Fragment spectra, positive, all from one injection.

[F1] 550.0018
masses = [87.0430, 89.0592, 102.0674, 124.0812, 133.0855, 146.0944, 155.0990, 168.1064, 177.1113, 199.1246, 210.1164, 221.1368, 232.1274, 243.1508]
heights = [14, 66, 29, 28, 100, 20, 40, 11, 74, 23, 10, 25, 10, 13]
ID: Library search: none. No confident formula. Fragments with one fitting formula: 89.0592 C4H9O2+, 87.0430 C4H7O2+. Commonly read as 89.0592 (polyethylene glycol unit), though other structures fit. RT 3.9 min.

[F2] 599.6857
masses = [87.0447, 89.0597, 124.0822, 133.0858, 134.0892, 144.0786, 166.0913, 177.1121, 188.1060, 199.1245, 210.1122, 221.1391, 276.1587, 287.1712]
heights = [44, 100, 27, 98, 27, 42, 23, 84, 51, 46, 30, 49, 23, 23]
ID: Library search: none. No confident formula. Fragments with one fitting formula: 89.0597 C4H9O2+, 87.0447 C4H7O2+. Commonly read as 89.0597 (polyethylene glycol unit), though other structures fit. RT 3.9 min.

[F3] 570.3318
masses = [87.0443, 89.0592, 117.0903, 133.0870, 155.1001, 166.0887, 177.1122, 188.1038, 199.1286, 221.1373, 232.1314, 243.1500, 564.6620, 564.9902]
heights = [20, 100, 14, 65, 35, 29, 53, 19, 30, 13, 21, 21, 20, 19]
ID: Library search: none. No confident formula. Fragments with one fitting formula: 89.0592 C4H9O2+, 87.0443 C4H7O2+. Commonly read as 89.0592 (polyethylene glycol unit), though other structures fit. RT 3.9 min.

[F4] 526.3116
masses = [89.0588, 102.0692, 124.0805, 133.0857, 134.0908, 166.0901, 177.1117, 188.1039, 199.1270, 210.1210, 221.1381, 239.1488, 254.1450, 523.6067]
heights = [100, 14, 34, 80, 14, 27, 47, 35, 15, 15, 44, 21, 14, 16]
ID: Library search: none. No confident formula. Fragments with one fitting formula: 89.0588 C4H9O2+. Commonly read as 89.0588 (polyethylene glycol unit), though other structures fit. RT 3.8 min.

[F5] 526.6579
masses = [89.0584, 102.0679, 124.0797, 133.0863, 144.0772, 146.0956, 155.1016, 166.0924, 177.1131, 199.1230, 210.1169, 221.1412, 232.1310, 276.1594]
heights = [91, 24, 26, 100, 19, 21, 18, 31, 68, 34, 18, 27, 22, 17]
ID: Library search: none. No confident formula. Fragments with one fitting formula: 146.0956 C10H12N+. RT 3.8 min.

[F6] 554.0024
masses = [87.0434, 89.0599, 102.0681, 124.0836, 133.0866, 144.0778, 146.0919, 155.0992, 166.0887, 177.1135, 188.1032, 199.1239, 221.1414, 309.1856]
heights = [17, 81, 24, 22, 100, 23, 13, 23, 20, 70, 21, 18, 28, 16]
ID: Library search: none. No confident formula. Fragments with one fitting formula: 89.0599 C4H9O2+, 87.0434 C4H7O2+. Commonly read as 89.0599 (polyethylene glycol unit), though other structures fit. RT 3.8 min.

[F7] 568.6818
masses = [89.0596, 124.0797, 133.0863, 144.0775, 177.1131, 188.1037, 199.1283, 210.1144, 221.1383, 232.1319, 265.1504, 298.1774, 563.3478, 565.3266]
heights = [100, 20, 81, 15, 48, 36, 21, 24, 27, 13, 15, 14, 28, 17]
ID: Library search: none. No confident formula. Fragments with one fitting formula: 89.0596 C4H9O2+. Commonly read as 89.0596 (polyethylene glycol unit), though other structures fit. RT 3.9 min.

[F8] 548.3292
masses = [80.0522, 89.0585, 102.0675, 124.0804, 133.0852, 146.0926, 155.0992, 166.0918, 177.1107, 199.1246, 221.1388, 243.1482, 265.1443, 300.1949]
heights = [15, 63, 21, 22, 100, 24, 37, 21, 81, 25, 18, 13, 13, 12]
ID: Best ion formula, uncertain: C23H50NO13+. A better scan would help confirm this. Estimated probability 0.71. RT 3.8 min.
Chance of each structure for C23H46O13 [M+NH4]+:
- O=C(O)CCOCCOCCOCCOCCOCCOCCOCCOCCOCCOCCO 0.35
- something else 0.65

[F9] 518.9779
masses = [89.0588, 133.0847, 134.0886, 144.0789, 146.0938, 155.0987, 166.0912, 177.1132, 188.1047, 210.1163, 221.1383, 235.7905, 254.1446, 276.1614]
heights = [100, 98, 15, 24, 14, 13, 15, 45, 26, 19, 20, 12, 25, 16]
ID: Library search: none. No confident formula. Fragments with one fitting formula: 89.0588 C4H9O2+. Commonly read as 89.0588 (polyethylene glycol unit), though other structures fit. RT 3.8 min.

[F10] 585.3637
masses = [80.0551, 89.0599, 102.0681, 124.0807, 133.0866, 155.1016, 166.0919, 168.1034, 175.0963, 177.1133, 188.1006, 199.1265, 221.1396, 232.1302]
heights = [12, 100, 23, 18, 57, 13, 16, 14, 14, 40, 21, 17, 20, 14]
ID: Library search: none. No confident formula. Fragments with one fitting formula: 89.0599 C4H9O2+. Commonly read as 89.0599 (polyethylene glycol unit), though other structures fit. RT 3.9 min.

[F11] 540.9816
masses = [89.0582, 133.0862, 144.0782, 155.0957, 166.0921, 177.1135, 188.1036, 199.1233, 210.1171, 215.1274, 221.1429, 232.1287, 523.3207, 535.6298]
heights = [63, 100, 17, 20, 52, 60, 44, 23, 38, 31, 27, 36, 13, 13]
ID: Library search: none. No confident formula. RT 3.8 min.

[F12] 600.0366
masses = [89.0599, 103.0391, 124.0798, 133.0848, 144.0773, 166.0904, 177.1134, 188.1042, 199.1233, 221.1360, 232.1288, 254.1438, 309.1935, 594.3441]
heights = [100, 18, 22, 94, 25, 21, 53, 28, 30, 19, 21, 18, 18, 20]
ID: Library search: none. No confident formula. Fragments with one fitting formula: 103.0391 C4H7O3+, 89.0599 C4H9O2+. Commonly read as 89.0599 (polyethylene glycol unit), though other structures fit. RT 3.9 min.

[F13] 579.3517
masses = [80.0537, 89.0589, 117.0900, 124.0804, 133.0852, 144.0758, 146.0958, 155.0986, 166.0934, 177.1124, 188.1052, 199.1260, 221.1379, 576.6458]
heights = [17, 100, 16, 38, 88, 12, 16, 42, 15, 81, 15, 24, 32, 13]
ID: Best ion formula, uncertain: C32H51O9+. A better scan would help confirm this. Estimated probability 0.86. RT 3.9 min.

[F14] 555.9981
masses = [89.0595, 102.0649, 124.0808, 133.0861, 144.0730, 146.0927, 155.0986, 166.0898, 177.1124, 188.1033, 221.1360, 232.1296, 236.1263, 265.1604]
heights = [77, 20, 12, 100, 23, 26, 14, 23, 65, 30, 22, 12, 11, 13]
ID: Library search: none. No confident formula. Fragments with one fitting formula: 89.0595 C4H9O2+. Commonly read as 89.0595 (polyethylene glycol unit), though other structures fit. RT 3.8 min.

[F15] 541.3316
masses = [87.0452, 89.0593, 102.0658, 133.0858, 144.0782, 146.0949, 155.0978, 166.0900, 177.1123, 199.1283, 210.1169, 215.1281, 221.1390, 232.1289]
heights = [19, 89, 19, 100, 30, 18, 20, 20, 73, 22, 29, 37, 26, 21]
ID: Best ion formula, uncertain: C27H50NaO9+. The call may need more than this one scan. Estimated probability 0.69. RT 3.8 min.
Chance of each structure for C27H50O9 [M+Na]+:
- CCCCCCCCC(CC(=O)O)OC(=O)CC(CCCCCCC)OC1OC(C)C(O)C(O)C1O (in silico) 0.09
- CCCCCCCC(CC(=O)OC)OC(=O)CC(CCCCCCC)OC1OC(C)C(O)C(O)C1O (in silico) 0.03
- something else 0.88

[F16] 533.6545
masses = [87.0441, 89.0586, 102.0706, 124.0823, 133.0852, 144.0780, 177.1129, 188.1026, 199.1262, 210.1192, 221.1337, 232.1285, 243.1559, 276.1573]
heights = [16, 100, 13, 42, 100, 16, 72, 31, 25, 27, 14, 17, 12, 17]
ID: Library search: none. No confident formula. Fragments with one fitting formula: 89.0586 C4H9O2+, 87.0441 C4H7O2+. Commonly read as 89.0586 (polyethylene glycol unit), though other structures fit. RT 3.8 min.

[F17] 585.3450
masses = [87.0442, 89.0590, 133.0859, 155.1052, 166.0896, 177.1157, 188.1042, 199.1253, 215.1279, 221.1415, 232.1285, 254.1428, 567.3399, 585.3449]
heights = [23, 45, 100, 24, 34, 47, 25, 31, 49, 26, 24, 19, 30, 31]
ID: Best ion formula, uncertain: C27H53O13+. A better scan would help confirm this. RT 3.9 min.

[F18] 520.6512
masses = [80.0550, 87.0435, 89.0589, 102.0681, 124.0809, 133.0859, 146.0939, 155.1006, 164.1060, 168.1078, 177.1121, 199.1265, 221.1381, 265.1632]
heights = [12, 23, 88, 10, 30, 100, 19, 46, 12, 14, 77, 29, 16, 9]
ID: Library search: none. No confident formula. Fragments with one fitting formula: 89.0589 C4H9O2+, 87.0435 C4H7O2+. Commonly read as 89.0589 (polyethylene glycol unit), though other structures fit. RT 3.8 min.

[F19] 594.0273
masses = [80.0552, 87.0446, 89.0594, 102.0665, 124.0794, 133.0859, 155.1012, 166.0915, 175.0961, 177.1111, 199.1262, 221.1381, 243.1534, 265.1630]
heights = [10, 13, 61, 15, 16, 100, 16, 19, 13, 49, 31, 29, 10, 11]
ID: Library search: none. No confident formula. Fragments with one fitting formula: 89.0594 C4H9O2+, 87.0446 C4H7O2+. Commonly read as 89.0594 (polyethylene glycol unit), though other structures fit. RT 3.9 min.

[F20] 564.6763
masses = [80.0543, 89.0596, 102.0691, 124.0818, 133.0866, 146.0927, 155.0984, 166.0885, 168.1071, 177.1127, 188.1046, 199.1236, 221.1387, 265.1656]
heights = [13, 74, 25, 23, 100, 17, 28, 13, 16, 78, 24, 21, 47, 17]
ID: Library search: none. No confident formula. Fragments with one fitting formula: 89.0596 C4H9O2+. Commonly read as 89.0596 (polyethylene glycol unit), though other structures fit. RT 3.9 min.

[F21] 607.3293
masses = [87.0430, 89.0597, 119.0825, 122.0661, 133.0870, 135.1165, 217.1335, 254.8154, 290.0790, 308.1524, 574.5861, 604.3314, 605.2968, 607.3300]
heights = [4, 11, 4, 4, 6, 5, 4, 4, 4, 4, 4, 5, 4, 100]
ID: Best ion formula, uncertain: C29H51O13+. A better scan would help confirm this. RT 3.9 min.

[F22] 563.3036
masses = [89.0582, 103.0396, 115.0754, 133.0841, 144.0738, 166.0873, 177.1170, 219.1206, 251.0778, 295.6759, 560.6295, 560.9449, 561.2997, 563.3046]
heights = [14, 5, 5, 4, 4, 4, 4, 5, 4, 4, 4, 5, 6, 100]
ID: Best ion formula, uncertain: C27H47O12+. A better scan would help confirm this. RT 3.8 min.

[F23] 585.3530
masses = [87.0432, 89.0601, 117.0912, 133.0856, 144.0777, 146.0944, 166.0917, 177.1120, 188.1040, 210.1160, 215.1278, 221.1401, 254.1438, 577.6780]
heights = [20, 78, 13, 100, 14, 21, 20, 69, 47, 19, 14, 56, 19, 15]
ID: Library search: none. No confident formula. Fragments with one fitting formula: 117.0912 C6H13O2+, 89.0601 C4H9O2+, 87.0432 C4H7O2+. Commonly read as 89.0601 (polyethylene glycol unit), though other structures fit. RT 3.9 min.

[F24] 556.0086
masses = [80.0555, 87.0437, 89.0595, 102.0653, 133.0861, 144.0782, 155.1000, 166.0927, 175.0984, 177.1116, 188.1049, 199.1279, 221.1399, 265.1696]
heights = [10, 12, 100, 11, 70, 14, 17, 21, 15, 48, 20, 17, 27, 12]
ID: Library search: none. No confident formula. Fragments with one fitting formula: 102.0653 C3H8N3O+, 89.0595 C4H9O2+, 87.0437 C4H7O2+. Commonly read as 89.0595 (polyethylene glycol unit), though other structures fit. RT 3.9 min.

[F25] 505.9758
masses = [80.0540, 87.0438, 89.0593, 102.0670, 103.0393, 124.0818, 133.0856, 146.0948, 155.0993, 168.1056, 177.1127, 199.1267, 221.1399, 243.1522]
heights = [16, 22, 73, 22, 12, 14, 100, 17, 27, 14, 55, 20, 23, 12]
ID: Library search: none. No confident formula. Fragments with one fitting formula: 103.0393 C4H7O3+, 89.0593 C4H9O2+, 87.0438 C4H7O2+. Commonly read as 89.0593 (polyethylene glycol unit), though other structures fit. RT 3.8 min.

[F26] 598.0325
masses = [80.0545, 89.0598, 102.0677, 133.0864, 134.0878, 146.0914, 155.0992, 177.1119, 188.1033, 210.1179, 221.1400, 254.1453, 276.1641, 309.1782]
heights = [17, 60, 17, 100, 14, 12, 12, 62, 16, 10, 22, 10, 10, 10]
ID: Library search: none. No confident formula. Fragments with one fitting formula: 146.0914 C5H12N3O2+, 89.0598 C4H9O2+. Commonly read as 89.0598 (polyethylene glycol unit), though other structures fit. RT 3.9 min.

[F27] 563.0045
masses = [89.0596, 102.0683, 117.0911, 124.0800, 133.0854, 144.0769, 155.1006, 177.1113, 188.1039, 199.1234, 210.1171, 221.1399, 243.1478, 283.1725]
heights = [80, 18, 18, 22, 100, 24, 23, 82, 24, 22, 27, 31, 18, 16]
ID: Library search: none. No confident formula. Fragments with one fitting formula: 117.0911 C6H13O2+, 89.0596 C4H9O2+. Commonly read as 89.0596 (polyethylene glycol unit), though other structures fit. RT 3.9 min.

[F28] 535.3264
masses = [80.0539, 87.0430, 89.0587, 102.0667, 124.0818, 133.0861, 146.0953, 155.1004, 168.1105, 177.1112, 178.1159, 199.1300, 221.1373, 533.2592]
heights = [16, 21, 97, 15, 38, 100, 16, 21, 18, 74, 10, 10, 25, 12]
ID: Best ion formula, uncertain: C30H47O8+. A better scan would help confirm this. Estimated probability 0.79. RT 3.8 min.

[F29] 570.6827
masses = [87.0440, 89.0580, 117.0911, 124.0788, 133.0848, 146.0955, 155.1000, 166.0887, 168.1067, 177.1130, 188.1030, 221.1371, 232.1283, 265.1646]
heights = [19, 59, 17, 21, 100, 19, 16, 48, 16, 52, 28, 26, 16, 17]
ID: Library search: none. No confident formula. Fragments with one fitting formula: 146.0955 C10H12N+, 117.0911 C6H13O2+, 87.0440 C4H7O2+. RT 3.9 min.

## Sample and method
Species: Homo sapiens
Mass spectrometer: maXis
Study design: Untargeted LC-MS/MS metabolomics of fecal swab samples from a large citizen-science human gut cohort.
Clinical group: unhealthy (not otherwise specified)
Extract: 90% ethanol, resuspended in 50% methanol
Material: feces
Title: AmericanGut3K dataset
MassIVE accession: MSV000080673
